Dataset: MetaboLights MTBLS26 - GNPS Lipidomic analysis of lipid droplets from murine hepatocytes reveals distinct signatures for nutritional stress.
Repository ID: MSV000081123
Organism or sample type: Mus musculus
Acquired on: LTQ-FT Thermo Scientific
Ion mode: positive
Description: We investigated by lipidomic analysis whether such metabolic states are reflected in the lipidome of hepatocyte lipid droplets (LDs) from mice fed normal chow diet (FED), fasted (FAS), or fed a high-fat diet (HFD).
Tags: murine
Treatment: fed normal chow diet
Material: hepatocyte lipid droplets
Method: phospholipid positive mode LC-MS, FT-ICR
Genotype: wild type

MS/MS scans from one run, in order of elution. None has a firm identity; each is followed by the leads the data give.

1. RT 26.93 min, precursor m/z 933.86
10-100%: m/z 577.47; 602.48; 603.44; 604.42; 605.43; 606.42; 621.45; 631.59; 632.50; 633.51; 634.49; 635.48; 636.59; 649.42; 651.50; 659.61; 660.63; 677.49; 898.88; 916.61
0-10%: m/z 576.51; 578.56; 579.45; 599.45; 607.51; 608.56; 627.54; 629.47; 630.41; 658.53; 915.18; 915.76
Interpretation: Best ion formula, uncertain: C58H113N2O6+. This ion alone may not settle the call.

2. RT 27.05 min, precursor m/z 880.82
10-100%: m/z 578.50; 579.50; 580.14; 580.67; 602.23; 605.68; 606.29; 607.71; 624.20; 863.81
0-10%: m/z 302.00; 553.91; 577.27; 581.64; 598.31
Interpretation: Best ion formula, uncertain: C55H108NO6+. What was isolated is the M+2 isotope of that ion.

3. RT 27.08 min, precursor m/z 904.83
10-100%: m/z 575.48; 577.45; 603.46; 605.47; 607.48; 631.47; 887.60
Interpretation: Best ion formula, uncertain: C57H110NO6+.

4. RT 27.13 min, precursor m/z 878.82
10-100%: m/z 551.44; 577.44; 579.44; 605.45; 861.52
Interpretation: Best ion formula, uncertain: C55H108NO6+. This scan alone may not settle the call.

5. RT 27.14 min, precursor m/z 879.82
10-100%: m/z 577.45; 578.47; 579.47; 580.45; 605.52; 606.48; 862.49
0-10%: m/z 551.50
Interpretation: Best ion formula, uncertain: C55H108NO6+. What was isolated is the M+1 isotope of that ion.

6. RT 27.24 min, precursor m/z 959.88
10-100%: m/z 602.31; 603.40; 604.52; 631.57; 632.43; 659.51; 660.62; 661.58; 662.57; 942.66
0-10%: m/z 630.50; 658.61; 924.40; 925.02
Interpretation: Best ion formula, uncertain: C61H116NO6+. What was isolated is the M+1 isotope of that ion.

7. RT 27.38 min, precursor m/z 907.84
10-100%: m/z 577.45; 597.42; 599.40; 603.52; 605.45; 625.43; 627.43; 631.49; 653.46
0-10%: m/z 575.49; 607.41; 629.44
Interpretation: Best ion formula, uncertain: C57H112NO6+. What was isolated is the M+1 isotope of that ion.

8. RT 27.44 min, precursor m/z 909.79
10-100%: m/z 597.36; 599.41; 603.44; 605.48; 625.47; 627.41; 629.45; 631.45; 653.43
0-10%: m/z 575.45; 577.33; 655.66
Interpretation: Best ion formula, uncertain: C57H106NaO6+. This ion alone may not settle the call.

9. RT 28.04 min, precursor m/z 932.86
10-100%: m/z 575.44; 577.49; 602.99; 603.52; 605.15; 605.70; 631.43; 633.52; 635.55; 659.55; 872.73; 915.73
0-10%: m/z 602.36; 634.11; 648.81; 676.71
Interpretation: Best ion formula, uncertain: C59H114NO6+.

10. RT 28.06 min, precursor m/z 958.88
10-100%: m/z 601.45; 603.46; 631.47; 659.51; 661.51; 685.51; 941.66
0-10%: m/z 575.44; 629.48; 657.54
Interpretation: Ion formula C61H116NO6+; adduct and structure open. This scan alone may not settle the call.

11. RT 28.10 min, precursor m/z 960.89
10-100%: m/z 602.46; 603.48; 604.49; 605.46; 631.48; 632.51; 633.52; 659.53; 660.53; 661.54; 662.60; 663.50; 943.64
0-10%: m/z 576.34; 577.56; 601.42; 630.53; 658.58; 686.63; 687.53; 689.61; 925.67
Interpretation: Best ion formula, uncertain: C61H118NO6+. This scan alone may not settle the call.

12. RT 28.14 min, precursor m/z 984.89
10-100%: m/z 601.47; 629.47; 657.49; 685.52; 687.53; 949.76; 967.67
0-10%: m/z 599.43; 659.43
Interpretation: Best ion formula, uncertain: C63H118NO6+.

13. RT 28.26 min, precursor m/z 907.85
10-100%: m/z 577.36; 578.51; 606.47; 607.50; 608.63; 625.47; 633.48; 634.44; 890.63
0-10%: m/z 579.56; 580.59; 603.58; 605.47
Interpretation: Best ion formula, uncertain: C57H112NO6+. What was isolated is the M+1 isotope of that ion.

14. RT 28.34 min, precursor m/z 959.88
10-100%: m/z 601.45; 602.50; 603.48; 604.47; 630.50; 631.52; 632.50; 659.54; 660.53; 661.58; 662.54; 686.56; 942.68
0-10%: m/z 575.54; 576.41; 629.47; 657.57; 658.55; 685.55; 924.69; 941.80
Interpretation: Best ion formula, uncertain: C61H116NO6+. What was isolated is the M+1 isotope of that ion.

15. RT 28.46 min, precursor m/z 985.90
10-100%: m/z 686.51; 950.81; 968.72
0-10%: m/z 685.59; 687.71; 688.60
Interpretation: Best ion formula, uncertain: C63H118NO6+. What was isolated is the M+1 isotope of that ion.

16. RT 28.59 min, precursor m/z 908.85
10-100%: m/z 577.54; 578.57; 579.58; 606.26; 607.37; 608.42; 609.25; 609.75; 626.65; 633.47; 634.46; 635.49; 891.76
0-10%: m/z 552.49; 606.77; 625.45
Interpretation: Best ion formula, uncertain: C57H112NO6+. What was isolated is the M+2 isotope of that ion.
